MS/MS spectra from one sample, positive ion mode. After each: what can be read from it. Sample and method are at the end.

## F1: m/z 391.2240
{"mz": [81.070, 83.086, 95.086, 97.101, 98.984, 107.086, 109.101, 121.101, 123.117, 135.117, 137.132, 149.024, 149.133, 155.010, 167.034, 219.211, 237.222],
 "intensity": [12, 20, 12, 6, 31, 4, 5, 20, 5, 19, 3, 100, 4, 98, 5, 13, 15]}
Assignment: Tentatively the lipid LPA 16:1 (C19H37O7P, [M+H-H2O]+). This ion alone may not settle the call. Retention 308 s.
Peak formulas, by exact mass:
237.222 C16H29O+
219.211 C16H27+
155.010 C3H8O5P+
149.133 C11H17+
149.024 C8H5O3+
135.117 C10H15+
123.117 C9H15+
121.101 C9H13+
109.101 C8H13+
107.086 C8H11+
98.984 H4O4P+
97.101 C7H13+
95.086 C7H11+
83.086 C6H11+
81.070 C6H9+

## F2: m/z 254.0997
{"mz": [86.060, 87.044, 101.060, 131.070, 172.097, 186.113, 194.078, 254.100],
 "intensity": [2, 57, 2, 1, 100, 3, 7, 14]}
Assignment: [M+Na]+ of C10H17NO5; best candidate, uncertain: 2-[acetyl(2-acetyloxyethyl)amino]ethyl acetate, CC(=O)OCCN(CCOC(C)=O)C(C)=O. Retention 350 s.
Chance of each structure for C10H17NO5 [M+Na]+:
2-[acetyl(2-acetyloxyethyl)amino]ethyl acetate, CC(=O)OCCN(CCOC(C)=O)C(C)=O (65%)
something else (35%)
Peak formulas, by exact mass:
254.100 precursor
194.078 C8H13NNaO3+ (loss of C2H4O2)
172.097 C8H14NO3+ (loss of C2H3NaO2)
87.044 C4H7O2+

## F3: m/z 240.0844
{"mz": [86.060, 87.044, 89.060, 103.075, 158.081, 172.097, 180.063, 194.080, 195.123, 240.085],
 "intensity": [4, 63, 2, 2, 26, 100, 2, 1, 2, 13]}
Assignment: Low-mass fragments fit 87.044 C4H7O2+. Formula candidates: C11H14NO5+ 0.42; C9H15NNaO5+ 0.09. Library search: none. Retention 335 s.

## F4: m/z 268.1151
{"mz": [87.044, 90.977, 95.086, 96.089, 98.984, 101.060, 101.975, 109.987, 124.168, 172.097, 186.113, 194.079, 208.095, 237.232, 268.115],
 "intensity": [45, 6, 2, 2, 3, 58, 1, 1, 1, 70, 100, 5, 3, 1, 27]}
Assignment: Low-mass fragments fit 87.044 C4H7O2+. Formula candidates: C13H18NO5+ 0.16. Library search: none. Retention 319 s.

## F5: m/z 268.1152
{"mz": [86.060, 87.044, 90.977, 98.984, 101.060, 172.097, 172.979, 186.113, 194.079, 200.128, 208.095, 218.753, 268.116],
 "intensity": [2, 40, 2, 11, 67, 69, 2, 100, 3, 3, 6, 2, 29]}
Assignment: Low-mass fragments fit 87.044 C4H7O2+. Formula candidates: C13H18NO5+ 0.16. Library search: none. Retention 313 s.

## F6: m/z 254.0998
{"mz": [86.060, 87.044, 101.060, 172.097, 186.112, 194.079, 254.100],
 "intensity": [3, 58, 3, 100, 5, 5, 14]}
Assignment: [M+Na]+ of C10H17NO5; best candidate, uncertain: 2-[acetyl(2-acetyloxyethyl)amino]ethyl acetate, CC(=O)OCCN(CCOC(C)=O)C(C)=O. Class: Carboxylic acids and derivatives. Retention 338 s.
Chance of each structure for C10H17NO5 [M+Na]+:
2-[acetyl(2-acetyloxyethyl)amino]ethyl acetate, CC(=O)OCCN(CCOC(C)=O)C(C)=O (65%)
something else (35%)
Peak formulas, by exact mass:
254.100 precursor
194.079 C8H13NNaO3+ (loss of C2H4O2)
186.112 C9H16NO3+ (loss of CHNaO2)
172.097 C8H14NO3+ (loss of C2H3NaO2)
87.044 C4H7O2+

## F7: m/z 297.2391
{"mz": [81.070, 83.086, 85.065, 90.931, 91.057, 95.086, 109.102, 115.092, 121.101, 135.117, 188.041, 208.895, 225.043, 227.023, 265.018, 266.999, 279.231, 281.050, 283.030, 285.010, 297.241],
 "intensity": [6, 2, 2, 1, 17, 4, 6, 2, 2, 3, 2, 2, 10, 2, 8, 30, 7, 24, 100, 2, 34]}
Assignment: Ion formula probably C18H33O3+. This scan alone may not settle the call. Much of the strong signal is not assigned to this ion. Retention 331 s.

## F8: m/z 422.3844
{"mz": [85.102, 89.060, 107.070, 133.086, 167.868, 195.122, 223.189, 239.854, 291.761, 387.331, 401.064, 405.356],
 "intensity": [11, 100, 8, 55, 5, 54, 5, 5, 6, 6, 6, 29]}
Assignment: C23H52NO5+; most likely C23H48O5 as [M+NH4]+. No structure assigned. Class: Organooxygen compounds. This scan alone may not settle the call. Retention 349 s.
Chance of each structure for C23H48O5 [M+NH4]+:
2-[2-[2-(2-pentadecoxyethoxy)ethoxy]ethoxy]ethanol, CCCCCCCCCCCCCCCOCCOCCOCCOCCO (47%)
something else (53%)
Peak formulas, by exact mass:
405.356 C23H49O5+ (loss of NH3)
195.122 C8H19O5+
107.070 C4H11O3+
85.102 C6H13+

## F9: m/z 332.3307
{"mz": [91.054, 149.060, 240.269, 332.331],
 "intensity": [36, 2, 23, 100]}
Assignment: Likely Benzyl-dimethyl-tetradecylammonium, CCCCCCCCCCCCCC[N+](C)(C)Cc1ccccc1 or a close isomer (C23H42N, [M]+). Class: Benzene and substituted derivatives. Retention 321 s.
Chance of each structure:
Benzyl-dimethyl-tetradecylammonium, CCCCCCCCCCCCCC[N+](C)(C)Cc1ccccc1 as [M]+ (49%)
Piptamine(antibiotic), CCCCCCCCCCCCCCCN(C)Cc1ccccc1 as [M+H]+ (5%)
N-benzyl-14-methylpentadecan-1-amine, CC(C)CCCCCCCCCCCCCNCc1ccccc1 as [M+H]+ (4%)
something else (42%)
Peak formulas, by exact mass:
332.331 precursor
240.269 C16H34N+ (loss of C7H8)
91.054 C7H7+

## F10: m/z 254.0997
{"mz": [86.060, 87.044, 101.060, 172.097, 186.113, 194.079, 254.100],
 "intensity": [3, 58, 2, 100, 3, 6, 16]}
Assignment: [M+Na]+ of C10H17NO5; best candidate, uncertain: 2-[acetyl(2-acetyloxyethyl)amino]ethyl acetate, CC(=O)OCCN(CCOC(C)=O)C(C)=O. Class: Carboxylic acids and derivatives. Retention 344 s.
Chance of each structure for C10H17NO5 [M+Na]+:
2-[acetyl(2-acetyloxyethyl)amino]ethyl acetate, CC(=O)OCCN(CCOC(C)=O)C(C)=O (65%)
something else (35%)
Peak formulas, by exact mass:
254.100 precursor
194.079 C8H13NNaO3+ (loss of C2H4O2)
172.097 C8H14NO3+ (loss of C2H3NaO2)
87.044 C4H7O2+

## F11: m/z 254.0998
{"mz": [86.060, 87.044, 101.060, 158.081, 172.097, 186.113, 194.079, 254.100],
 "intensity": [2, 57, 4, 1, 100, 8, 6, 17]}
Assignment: [M+Na]+ of C10H17NO5; best candidate, uncertain: 2-[acetyl(2-acetyloxyethyl)amino]ethyl acetate, CC(=O)OCCN(CCOC(C)=O)C(C)=O. Retention 326 s.
Chance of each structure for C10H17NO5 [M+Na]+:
2-[acetyl(2-acetyloxyethyl)amino]ethyl acetate, CC(=O)OCCN(CCOC(C)=O)C(C)=O (65%)
something else (35%)
Peak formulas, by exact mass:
254.100 precursor
194.079 C8H13NNaO3+ (loss of C2H4O2)
186.113 C9H16NO3+ (loss of CHNaO2)
172.097 C8H14NO3+ (loss of C2H3NaO2)
101.060 C5H9O2+
87.044 C4H7O2+

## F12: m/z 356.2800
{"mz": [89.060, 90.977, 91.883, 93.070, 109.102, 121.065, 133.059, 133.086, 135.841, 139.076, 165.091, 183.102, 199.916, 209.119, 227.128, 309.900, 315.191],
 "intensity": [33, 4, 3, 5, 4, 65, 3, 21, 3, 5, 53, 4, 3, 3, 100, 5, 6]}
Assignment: Tentatively CC(C)(C)CC(C)(C)c1ccc(OCCOCCOCCO)cc1 or a related isomer (C20H34O4, [M+NH4]+). Class: Benzene and substituted derivatives. Retention 319 s.
Chance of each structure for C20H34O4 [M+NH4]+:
CC(C)(C)CC(C)(C)c1ccc(OCCOCCOCCO)cc1 (37%)
CCCCCC(C)(C)c1ccc(OCCOCCOCCO)cc1 (6%)
something else (57%)
Peak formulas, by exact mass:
227.128 C12H19O4+
165.091 C10H13O2+
139.076 C8H11O2+
121.065 C8H9O+
93.070 C7H9+

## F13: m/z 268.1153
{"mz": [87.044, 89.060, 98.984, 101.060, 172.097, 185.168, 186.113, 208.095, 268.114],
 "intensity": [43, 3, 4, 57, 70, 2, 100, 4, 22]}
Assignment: C11H19NNaO5+; most likely C11H19NO5 as [M+Na]+. No structure assigned. This ion alone may not settle the call. Retention 349 s.
Peak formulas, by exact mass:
268.114 precursor
208.095 C9H15NNaO3+ (loss of C2H4O2)
186.113 C9H16NO3+ (loss of C2H3NaO2)
172.097 C8H14NO3+ (loss of C3H5NaO2)
101.060 C5H9O2+
87.044 C4H7O2+

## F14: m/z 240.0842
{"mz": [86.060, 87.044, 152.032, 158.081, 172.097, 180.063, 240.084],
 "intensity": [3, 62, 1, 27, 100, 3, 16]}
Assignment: Low-mass fragments fit 87.044 C4H7O2+. Formula candidates: C11H14NO5+ 0.20. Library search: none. Retention 318 s.

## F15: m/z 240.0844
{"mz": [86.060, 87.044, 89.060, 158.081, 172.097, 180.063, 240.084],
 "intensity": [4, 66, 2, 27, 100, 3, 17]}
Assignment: Low-mass fragments fit 87.044 C4H7O2+. Formula candidates: C11H14NO5+ 0.28. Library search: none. Retention 308 s.

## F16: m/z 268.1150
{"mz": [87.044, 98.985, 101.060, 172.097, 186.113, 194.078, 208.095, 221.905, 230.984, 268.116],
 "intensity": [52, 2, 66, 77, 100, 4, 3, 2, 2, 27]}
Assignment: Ion formula probably C11H19NNaO5+. This ion alone may not settle the call. Retention 343 s.
Peak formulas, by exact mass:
268.116 precursor
186.113 C9H16NO3+ (loss of C2H3NaO2)
172.097 C8H14NO3+ (loss of C3H5NaO2)
101.060 C5H9O2+
87.044 C4H7O2+

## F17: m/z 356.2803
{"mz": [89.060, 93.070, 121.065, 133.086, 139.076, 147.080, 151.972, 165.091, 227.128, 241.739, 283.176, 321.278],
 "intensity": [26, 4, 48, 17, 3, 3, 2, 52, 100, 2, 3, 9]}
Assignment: Tentatively CC(C)(C)CC(C)(C)c1ccc(OCCOCCOCCO)cc1 or a related isomer (C20H34O4, [M+NH4]+). Class: Benzene and substituted derivatives. Retention 343 s.
Chance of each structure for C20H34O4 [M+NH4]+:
CC(C)(C)CC(C)(C)c1ccc(OCCOCCOCCO)cc1 (37%)
CCCCCC(C)(C)c1ccc(OCCOCCOCCO)cc1 (6%)
something else (57%)
Peak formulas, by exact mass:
227.128 C12H19O4+
165.091 C10H13O2+
121.065 C8H9O+

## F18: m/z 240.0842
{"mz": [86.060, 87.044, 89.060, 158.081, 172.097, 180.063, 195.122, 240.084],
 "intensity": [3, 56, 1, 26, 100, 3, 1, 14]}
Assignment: Low-mass fragments fit 87.044 C4H7O2+. Formula candidates: C11H14NO5+ 0.23. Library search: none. Retention 330 s.

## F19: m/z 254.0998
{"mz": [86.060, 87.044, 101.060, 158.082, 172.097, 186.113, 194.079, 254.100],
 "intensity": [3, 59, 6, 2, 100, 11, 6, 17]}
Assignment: [M+Na]+ of C10H17NO5; best candidate, uncertain: 2-[acetyl(2-acetyloxyethyl)amino]ethyl acetate, CC(=O)OCCN(CCOC(C)=O)C(C)=O. Class: Carboxylic acids and derivatives. Retention 311 s.
Chance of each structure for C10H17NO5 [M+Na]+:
2-[acetyl(2-acetyloxyethyl)amino]ethyl acetate, CC(=O)OCCN(CCOC(C)=O)C(C)=O (65%)
something else (35%)
Peak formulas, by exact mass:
254.100 precursor
194.079 C8H13NNaO3+ (loss of C2H4O2)
186.113 C9H16NO3+ (loss of CHNaO2)
172.097 C8H14NO3+ (loss of C2H3NaO2)
101.060 C5H9O2+
87.044 C4H7O2+

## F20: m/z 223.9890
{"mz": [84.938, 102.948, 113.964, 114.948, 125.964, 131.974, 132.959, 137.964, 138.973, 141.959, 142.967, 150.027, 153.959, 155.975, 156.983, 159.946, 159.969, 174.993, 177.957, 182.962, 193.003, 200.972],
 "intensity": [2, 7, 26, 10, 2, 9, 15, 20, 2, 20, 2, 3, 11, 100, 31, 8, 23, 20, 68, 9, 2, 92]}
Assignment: Reads as inorganic or metal-containing ion. Retention 320 s.

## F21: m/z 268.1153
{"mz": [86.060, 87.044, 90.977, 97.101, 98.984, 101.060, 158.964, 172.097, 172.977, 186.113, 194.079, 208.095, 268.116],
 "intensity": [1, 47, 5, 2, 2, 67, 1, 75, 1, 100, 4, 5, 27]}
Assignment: Low-mass fragments fit 87.044 C4H7O2+. Formula candidates: C13H18NO5+ 0.16. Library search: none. Retention 331 s.

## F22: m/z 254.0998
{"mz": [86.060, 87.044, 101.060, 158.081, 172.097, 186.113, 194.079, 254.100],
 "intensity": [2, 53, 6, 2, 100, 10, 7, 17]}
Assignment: [M+Na]+ of C10H17NO5; best candidate, uncertain: 2-[acetyl(2-acetyloxyethyl)amino]ethyl acetate, CC(=O)OCCN(CCOC(C)=O)C(C)=O. Class: Carboxylic acids and derivatives. Retention 317 s.
Chance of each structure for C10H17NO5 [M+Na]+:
2-[acetyl(2-acetyloxyethyl)amino]ethyl acetate, CC(=O)OCCN(CCOC(C)=O)C(C)=O (65%)
something else (35%)
Peak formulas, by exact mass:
254.100 precursor
194.079 C8H13NNaO3+ (loss of C2H4O2)
186.113 C9H16NO3+ (loss of CHNaO2)
172.097 C8H14NO3+ (loss of C2H3NaO2)
101.060 C5H9O2+
87.044 C4H7O2+

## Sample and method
Mass spectrometer: Q-Exactive
Study design: Non-targeted MS/MS screening of natural products from the methanotroph Methylobacter tundripaludum. Wild type, a knockout mutant and 15N-labelled cultures were analysed, along with chromatographic fractions for structure elucidation.
Sample metadata: run type: blank
Project: Methylobacter Natural Product Discovery
Accession: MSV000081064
